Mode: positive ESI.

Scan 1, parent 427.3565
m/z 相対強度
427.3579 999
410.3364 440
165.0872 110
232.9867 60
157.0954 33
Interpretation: Best ion formula, uncertain: C29H47O2+. This scan alone may not settle the call. Observed at 294 s.

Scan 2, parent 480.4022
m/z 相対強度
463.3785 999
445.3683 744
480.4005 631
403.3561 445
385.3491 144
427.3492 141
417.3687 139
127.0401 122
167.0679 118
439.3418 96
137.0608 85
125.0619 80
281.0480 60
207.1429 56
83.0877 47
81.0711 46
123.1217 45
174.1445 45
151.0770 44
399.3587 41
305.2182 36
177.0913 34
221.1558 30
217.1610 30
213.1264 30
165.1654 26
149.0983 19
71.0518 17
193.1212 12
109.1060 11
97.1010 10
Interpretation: Candidate ion formulas, none certain: C29H54NO4+ (score 0.80, explains 35%). Assuming C29H54NO4+: main product ions: 463.3785 C29H51O4+, 445.3683 C29H49O3+, 403.3561 C27H47O2+, 137.0608 C8H9O2+, 127.0401 C6H7O3+. Mass differences fit NH3 to 463.3785, H2O + NH3 to 445.3683. Observed at 295 s.

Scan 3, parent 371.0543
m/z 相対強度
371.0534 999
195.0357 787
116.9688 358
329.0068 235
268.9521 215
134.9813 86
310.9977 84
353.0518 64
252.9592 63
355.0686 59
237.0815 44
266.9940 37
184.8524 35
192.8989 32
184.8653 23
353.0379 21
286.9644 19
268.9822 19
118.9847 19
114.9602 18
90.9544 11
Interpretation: Reads as metal adduct ion. Observed at 297 s.

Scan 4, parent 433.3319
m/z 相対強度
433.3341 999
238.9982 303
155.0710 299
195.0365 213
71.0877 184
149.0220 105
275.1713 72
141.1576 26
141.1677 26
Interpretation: Composition C27H45O4+; not identified further. This scan alone may not settle the call. Observed at 298 s.

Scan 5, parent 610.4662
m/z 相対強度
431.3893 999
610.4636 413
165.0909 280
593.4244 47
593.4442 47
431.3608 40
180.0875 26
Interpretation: [M+NH4]+ of C35H60O7; a weak lead is Cc1c(C)c2c(c(C)c1OC1OC(CO)C(O)C(O)C1O)CCC(C)(CCCC(C)CCCC(C)CCCC(C)C)O2 or something close to it. Class: Prenol lipids. Observed at 298 s.
Fragment ions: 165.0909 = C10H13O2+; 431.3893 = C29H51O2+; 593.4442 = C35H61O7+ (NH3 lost); 610.4636 = C35H64NO7+ precursor
Possible structures for C35H60O7 [M+NH4]+ (probability): Cc1c(C)c2c(c(C)c1OC1OC(CO)C(O)C(O)C1O)CCC(C)(CCCC(C)CCCC(C)CCCC(C)C)O2 0.68; Cc1c(C)c2c(c(C)c1OC1OC(C(O)CO)C(O)C1O)CCC(C)(CCCC(C)CCCC(C)CCCC(C)C)O2 0.05; not listed 0.27

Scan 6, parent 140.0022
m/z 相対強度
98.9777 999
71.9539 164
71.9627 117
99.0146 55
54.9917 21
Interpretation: Reads as inorganic or metal-containing ion. Observed at 300 s.

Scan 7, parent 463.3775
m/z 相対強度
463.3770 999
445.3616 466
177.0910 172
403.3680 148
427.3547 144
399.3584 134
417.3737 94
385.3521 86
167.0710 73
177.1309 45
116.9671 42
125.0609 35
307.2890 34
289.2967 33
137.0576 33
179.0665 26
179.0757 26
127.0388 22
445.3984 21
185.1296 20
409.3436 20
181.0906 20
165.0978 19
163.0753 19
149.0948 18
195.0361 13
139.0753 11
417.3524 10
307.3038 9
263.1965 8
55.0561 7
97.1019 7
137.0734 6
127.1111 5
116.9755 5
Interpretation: Best ion formula, uncertain: C29H51O4+. This scan alone may not settle the call. Observed at 300 s.

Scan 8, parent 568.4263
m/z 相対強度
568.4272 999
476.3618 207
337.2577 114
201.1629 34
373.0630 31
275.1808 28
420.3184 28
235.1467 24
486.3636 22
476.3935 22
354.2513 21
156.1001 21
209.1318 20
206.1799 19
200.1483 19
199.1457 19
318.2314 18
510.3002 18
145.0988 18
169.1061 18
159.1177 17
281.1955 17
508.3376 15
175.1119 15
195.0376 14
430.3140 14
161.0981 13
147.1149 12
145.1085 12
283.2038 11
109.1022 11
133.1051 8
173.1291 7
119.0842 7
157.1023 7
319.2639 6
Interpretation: Fragments with one fitting formula: 159.1177 C12H15+, 145.1085 C5H13N4O+. Observed at 301 s.

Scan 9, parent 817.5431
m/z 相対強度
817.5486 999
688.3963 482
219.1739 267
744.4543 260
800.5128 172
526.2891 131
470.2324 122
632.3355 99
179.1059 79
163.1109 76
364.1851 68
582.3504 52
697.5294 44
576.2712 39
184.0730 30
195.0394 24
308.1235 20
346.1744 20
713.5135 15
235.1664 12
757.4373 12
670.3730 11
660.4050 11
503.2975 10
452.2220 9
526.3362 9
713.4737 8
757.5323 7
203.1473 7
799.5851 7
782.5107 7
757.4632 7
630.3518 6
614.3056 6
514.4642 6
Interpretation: Best ion formula, uncertain: C46H78N2O8P+. Another ion of the same compound would help confirm this. Observed at 302 s.
Fragment ions: 184.0730 = C5H15NO4P+; 195.0394 = C8H7N2O4+; 219.1739 = C15H23O+; 470.2324 = C23H37NO7P+; 576.2712 = C30H43NO8P+; 582.3504 = C35H51O5P+•; 632.3355 = C34H51NO8P+; 688.3963 = C38H59NO8P+; 817.5486 = C46H78N2O8P+ precursor

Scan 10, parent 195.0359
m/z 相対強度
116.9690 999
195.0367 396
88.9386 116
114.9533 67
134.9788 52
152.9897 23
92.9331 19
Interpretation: Reads as inorganic or metal-containing ion. Observed at 302 s.

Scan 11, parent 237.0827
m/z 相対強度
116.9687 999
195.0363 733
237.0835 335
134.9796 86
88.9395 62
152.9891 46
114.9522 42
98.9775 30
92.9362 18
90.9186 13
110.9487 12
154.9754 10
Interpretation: Reads as calcium adduct ion (CaC8H21O3S+). Observed at 302 s.

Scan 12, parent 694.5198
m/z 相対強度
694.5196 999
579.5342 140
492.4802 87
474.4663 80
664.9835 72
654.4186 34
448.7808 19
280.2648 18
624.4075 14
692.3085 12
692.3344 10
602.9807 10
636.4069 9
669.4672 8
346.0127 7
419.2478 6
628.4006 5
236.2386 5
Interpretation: Candidate ion formulas, none certain: C38H73NNaO8+ (score 0.14, explains 51%). Observed at 305 s.

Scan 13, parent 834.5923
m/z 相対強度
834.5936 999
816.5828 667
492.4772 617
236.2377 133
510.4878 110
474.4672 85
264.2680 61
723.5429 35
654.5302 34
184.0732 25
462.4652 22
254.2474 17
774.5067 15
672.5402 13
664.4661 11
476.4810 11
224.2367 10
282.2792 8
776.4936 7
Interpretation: Tentatively the lipid Hex2Cer 32:1;O2 (C44H83NO13, [M+H]+). Observed at 312 s.
Fragment ions: 236.2377 = C16H30N+; 264.2680 = C18H34N+; 474.4672 = C32H60NO+; 492.4772 = C32H62NO2+; 510.4878 = C32H64NO3+; 654.5302 = C38H72NO7+; 723.5429 = C42H75O9+; 816.5828 = C44H82NO12+ (H2O lost); 834.5936 = C44H84NO13+ precursor

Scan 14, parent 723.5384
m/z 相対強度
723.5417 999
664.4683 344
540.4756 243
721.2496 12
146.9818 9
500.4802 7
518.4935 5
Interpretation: Tentatively the lipid SM 34:2;O2 (C39H77N2O6P, [M+Na]+). Observed at 314 s.
Fragment ions: 664.4683 = C36H68NNaO6P+ (C3H9N lost); 723.5417 = C39H77N2NaO6P+ precursor

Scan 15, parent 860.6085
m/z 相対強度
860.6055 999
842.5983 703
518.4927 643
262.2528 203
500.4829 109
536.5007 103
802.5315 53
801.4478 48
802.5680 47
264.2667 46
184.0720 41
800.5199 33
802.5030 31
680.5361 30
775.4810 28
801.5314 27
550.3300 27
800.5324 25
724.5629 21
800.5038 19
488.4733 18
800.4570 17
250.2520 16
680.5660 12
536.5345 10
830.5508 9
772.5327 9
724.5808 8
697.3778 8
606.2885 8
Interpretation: Tentatively the lipid Hex2Cer 34:2;O2 (C46H85NO13, [M+H]+). Observed at 322 s.
Fragment ions: 262.2528 = C18H32N+; 500.4829 = C34H62NO+; 518.4927 = C34H64NO2+; 802.5315 = C42H76NO13+ (C4H10 lost); 802.5680 = C43H80NO12+ (C3H6O lost); 842.5983 = C46H84NO12+ (H2O lost); 860.6055 = C46H86NO13+ precursor

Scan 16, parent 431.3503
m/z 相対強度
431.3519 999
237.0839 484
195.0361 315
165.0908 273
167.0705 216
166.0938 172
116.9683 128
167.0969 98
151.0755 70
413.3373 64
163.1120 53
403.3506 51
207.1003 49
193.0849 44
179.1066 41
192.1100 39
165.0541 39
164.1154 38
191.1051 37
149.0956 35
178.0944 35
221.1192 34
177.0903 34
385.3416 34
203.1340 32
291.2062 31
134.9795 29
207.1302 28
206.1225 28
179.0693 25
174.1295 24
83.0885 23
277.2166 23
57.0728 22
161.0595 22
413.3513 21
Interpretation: Composition C28H47O3+; not identified further. This scan alone may not settle the call. Observed at 325 s.

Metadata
Species named by the depositors: Homo sapiens/Rattus norvegicus
Method: QTOF positive mode
Study: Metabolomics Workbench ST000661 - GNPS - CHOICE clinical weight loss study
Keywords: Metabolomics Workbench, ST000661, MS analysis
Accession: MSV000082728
